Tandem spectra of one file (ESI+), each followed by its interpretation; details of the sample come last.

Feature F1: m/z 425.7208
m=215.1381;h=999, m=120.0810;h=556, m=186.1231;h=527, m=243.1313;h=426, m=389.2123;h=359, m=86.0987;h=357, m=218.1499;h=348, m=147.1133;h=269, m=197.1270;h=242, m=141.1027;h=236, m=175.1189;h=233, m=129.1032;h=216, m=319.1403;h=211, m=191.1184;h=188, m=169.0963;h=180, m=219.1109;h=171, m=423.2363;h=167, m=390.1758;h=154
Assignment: Fragments with one fitting formula: 141.1027 C7H13N2O+, 129.1032 C6H13N2O+, 120.0810 C8H10N+. Possible markers: 120.0810 (phenylalanine immonium). Eluted at 3.0 min.

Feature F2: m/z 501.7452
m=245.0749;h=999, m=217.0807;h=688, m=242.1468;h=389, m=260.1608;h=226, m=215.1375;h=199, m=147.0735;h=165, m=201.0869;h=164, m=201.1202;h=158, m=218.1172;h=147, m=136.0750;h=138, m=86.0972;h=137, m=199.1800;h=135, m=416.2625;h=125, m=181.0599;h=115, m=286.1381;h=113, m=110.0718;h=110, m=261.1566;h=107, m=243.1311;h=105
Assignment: Fragments with one fitting formula: 86.0972 C5H12N+. Eluted at 2.9 min.

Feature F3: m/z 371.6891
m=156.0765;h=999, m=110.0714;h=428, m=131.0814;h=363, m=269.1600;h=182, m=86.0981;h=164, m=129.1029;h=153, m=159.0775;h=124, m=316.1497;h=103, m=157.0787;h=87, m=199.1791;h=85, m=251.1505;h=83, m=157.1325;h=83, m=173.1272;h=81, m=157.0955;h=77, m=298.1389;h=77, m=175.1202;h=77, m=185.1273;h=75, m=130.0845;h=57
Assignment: Fragments with one fitting formula: 156.0765 C6H10N3O2+, 131.0814 C5H11N2O2+, 129.1029 C6H13N2O+. Eluted at 3.0 min.

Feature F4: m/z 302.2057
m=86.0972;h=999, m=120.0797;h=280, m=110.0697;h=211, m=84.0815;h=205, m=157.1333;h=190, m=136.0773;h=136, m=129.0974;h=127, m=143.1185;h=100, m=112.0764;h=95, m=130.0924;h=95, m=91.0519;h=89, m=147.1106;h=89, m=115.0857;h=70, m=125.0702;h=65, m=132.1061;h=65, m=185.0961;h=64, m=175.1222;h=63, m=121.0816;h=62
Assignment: Fragments with one fitting formula: 115.0857 C5H11N2O+, 86.0972 C5H12N+, 84.0815 C5H10N+. Possible markers: 86.0972 (leucine or isoleucine immonium), 84.0815 (lysine or pipecolate immonium). Ranked ion formulas (unconfirmed): C14H28N3O4+ (score 0.12, explains 57%). Eluted at 2.9 min.

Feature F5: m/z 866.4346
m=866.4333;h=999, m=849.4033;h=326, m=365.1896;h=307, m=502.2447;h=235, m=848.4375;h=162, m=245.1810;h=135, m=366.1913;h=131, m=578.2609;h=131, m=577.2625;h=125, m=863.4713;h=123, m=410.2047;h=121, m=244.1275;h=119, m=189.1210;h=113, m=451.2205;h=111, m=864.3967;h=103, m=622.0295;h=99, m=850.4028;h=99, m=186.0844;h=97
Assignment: Unassigned. Eluted at 2.9 min.

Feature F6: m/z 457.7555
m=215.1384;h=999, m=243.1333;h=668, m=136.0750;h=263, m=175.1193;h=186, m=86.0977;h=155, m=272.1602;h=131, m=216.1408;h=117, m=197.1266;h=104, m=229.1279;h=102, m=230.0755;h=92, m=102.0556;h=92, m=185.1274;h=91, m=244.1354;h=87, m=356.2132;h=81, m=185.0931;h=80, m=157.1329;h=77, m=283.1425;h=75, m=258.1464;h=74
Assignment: Fragments with one fitting formula: 102.0556 C4H8NO2+. Eluted at 2.9 min.

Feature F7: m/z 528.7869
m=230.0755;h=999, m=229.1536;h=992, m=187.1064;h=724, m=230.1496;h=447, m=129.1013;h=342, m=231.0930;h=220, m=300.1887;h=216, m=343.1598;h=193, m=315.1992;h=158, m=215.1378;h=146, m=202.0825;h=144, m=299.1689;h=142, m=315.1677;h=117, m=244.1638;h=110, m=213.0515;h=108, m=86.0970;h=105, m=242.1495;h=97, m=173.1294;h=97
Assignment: Fragments with one fitting formula: 86.0970 C5H12N+. Eluted at 3.0 min.

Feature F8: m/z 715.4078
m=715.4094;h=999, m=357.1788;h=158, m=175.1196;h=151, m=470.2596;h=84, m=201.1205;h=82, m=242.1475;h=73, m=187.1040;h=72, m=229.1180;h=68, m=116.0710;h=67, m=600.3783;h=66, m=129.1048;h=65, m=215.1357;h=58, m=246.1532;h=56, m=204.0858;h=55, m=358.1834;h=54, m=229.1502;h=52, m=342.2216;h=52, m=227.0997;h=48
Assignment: Fragments with one fitting formula: 116.0710 C5H10NO2+. Eluted at 3.0 min.

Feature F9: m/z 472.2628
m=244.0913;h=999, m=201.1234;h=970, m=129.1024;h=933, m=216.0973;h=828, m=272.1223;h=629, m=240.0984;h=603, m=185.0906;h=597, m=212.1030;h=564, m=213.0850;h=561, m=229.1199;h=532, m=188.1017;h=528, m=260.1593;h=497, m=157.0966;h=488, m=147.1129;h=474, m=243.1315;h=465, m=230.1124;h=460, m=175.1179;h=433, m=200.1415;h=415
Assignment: Unassigned. Eluted at 3.0 min.

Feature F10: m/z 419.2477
m=171.0757;h=999 = C7H11N2O3+, m=116.0716;h=946, m=161.0916;h=837 = C6H13N2O3+, m=173.1287;h=723 = C8H17N2O2+, m=136.0758;h=694 = C8H10NO+, m=120.0808;h=687 = C8H10N+, m=110.0719;h=565 = C5H8N3+, m=189.0861;h=545 = C7H13N2O4+, m=143.0819;h=524 = C6H11N2O2+, m=129.1023;h=498 = C6H13N2O+, m=86.0975;h=384, m=159.0764;h=364 = C6H11N2O3+, m=141.0671;h=311, m=147.1153;h=302, m=130.0871;h=300 = C6H12NO2+, m=102.0565;h=293, m=155.1179;h=227 = C8H15N2O+, m=188.0703;h=227 = C11H10NO2+
Assignment: Best ion formula, uncertain: C18H35N4O7+. Eluted at 3.0 min.
Possible structures for C18H34N4O7 [M+H]+ (probability): CC(C)CC(NC(=O)C(NC(=O)C(NC(=O)C(N)CO)C(C)O)C(C)C)C(=O)O: 0.10; CCC(C)C(NC(=O)C(NC(=O)C(NC(=O)C(N)CO)C(C)O)C(C)C)C(=O)O (in silico): 0.04; not listed: 0.86

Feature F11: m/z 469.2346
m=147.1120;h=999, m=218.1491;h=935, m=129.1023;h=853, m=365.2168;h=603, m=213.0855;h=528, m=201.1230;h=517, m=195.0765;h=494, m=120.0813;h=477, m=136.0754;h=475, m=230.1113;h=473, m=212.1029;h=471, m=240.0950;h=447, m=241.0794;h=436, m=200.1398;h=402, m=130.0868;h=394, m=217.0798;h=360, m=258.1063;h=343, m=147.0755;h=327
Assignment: Fragments with one fitting formula: 147.1120 C6H15N2O2+, 147.0755 C5H11N2O3+, 130.0868 C6H12NO2+, 120.0813 C8H10N+. Possible markers: 120.0813 (phenylalanine immonium). Eluted at 3.0 min.

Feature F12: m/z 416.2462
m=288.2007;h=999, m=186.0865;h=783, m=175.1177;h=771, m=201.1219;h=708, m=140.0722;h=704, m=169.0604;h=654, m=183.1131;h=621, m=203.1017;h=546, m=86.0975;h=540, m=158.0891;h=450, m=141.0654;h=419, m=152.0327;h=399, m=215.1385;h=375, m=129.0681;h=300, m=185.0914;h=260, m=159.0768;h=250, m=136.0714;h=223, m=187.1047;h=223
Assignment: Fragments with one fitting formula: 169.0604 C7H9N2O3+, 141.0654 C6H9N2O2+. Eluted at 2.9 min.

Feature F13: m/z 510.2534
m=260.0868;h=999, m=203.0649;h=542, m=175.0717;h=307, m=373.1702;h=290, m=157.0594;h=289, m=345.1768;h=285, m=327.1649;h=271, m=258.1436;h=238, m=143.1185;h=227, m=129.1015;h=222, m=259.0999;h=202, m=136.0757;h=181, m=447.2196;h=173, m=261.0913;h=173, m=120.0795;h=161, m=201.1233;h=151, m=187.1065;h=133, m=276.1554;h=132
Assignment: Fragments with one fitting formula: 143.1185 C7H15N2O+. Eluted at 2.9 min.

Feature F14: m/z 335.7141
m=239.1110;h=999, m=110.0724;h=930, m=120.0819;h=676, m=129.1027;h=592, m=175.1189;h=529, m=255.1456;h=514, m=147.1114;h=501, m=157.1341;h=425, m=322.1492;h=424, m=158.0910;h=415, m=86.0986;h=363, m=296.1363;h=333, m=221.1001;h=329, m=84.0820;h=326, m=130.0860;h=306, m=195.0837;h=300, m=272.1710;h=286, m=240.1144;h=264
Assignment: Fragments with one fitting formula: 129.1027 C6H13N2O+. Eluted at 2.9 min.

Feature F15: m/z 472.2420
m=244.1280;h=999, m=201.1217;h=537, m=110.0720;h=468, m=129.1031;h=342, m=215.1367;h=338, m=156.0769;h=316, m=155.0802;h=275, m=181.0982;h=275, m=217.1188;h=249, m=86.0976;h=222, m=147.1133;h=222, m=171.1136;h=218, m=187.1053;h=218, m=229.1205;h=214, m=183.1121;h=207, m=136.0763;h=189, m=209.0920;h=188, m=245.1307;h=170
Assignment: Fragments with one fitting formula: 136.0763 C8H10NO+, 129.1031 C6H13N2O+. Possible markers: 136.0763 (tyrosine immonium). Eluted at 2.9 min.

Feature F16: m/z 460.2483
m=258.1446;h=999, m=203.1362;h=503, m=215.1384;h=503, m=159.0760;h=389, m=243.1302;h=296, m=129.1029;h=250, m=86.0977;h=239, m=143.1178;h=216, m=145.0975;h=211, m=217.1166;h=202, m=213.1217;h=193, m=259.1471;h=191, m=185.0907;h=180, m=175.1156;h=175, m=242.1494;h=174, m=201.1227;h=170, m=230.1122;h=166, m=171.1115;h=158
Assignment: Fragments with one fitting formula: 159.0760 C6H11N2O3+, 129.1029 C6H13N2O+. Eluted at 2.9 min.

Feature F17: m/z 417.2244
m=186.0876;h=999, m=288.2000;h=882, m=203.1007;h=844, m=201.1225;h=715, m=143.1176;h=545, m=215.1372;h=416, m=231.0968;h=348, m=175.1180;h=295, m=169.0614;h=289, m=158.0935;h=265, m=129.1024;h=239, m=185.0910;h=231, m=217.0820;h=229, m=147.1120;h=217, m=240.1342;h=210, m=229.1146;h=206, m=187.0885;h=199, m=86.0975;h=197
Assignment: Fragments with one fitting formula: 147.1120 C6H15N2O2+. Eluted at 2.9 min.

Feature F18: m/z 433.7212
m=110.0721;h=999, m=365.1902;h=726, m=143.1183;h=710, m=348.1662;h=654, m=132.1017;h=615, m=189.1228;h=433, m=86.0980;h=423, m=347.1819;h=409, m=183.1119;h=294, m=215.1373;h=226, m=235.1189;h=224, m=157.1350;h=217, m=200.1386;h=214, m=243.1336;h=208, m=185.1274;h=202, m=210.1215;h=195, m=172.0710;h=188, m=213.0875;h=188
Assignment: Fragments with one fitting formula: 172.0710 C6H10N3O3+, 143.1183 C7H15N2O+. Eluted at 2.9 min.

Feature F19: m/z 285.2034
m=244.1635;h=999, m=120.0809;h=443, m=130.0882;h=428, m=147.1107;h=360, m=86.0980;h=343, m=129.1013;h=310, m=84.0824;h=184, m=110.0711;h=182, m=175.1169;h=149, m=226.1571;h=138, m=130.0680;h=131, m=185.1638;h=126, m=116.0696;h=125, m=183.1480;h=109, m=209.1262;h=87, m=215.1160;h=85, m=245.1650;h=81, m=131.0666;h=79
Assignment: Fragments with one fitting formula: 120.0809 C8H10N+. Possible markers: 120.0809 (phenylalanine immonium). Eluted at 3.0 min.

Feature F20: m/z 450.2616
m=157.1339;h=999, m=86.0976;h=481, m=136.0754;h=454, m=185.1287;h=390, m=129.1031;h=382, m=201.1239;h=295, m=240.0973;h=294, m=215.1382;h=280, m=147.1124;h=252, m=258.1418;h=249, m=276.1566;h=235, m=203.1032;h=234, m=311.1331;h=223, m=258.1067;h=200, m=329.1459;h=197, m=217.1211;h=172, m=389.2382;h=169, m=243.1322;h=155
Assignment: Fragments with one fitting formula: 157.1339 C8H17N2O+, 147.1124 C6H15N2O2+, 129.1031 C6H13N2O+. Eluted at 3.0 min.

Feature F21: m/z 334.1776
m=120.0821;h=999, m=110.0713;h=875 = C5H8N3+, m=173.1291;h=776 = C8H17N2O2+, m=84.0815;h=725 = C5H10N+, m=86.0962;h=663 = C5H12N+, m=136.0741;h=615, m=130.0865;h=539 = C6H12NO2+, m=129.1005;h=491, m=130.0662;h=487, m=187.1409;h=477, m=132.0806;h=475 = C9H10N+, m=84.0465;h=475, m=158.0990;h=418 = C8H16NS+, m=157.1360;h=385, m=147.1130;h=324 = C6H15N2O2+, m=128.1067;h=322 = C7H14NO+, m=91.0554;h=316, m=186.0911;h=298 = C12H12NO+
Assignment: Likely formula C14H27N3O4S ([M+H]+, ion C14H28N3O4S+). This scan alone may not settle the call. Eluted at 2.9 min.

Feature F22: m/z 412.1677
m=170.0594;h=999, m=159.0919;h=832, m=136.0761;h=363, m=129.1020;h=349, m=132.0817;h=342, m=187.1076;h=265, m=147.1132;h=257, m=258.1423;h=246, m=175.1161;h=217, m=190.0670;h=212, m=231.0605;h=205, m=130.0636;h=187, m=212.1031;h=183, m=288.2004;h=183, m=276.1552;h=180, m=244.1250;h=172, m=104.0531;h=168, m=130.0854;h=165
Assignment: Fragments with one fitting formula: 136.0761 C8H10NO+, 132.0817 C9H10N+. Possible markers: 136.0761 (tyrosine immonium). Eluted at 2.9 min.

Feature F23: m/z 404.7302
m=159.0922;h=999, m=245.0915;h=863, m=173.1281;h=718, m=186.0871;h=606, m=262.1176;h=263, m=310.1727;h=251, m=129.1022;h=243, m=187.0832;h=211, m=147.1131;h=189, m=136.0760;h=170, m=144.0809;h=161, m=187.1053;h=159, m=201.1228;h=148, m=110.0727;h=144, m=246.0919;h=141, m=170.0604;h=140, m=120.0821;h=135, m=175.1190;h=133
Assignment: Fragments with one fitting formula: 144.0809 C10H10N+, 136.0760 C8H10NO+. Possible markers: 136.0760 (tyrosine immonium). Eluted at 2.9 min.

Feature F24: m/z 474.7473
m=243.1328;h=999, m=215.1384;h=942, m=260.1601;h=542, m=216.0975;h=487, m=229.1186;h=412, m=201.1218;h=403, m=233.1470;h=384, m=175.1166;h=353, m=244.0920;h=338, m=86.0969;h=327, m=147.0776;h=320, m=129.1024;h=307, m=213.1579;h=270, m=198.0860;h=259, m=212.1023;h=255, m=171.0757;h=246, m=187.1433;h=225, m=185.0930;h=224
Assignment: Fragments with one fitting formula: 171.0757 C7H11N2O3+, 86.0969 C5H12N+. Possible markers: 86.0969 (leucine or isoleucine immonium). Eluted at 3.0 min.

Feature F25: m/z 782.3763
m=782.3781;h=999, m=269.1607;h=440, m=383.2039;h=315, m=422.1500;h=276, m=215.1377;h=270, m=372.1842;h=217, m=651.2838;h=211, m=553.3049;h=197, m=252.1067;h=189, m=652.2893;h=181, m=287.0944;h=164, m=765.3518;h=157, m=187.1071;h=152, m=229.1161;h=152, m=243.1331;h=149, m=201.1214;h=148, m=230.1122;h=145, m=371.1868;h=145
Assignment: Precursor loses NH3 to 765.3518. Eluted at 3.0 min.

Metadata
Organism: Mus musculus
Mass spectrometer: maXis 4G
Preparation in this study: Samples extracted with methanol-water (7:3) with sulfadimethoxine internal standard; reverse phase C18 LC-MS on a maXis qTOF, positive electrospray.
Material: ileum
Extract: methanol-water (7:3)
Treatment: glycocholic acid gavage
Title: Bile acids gavage experiment
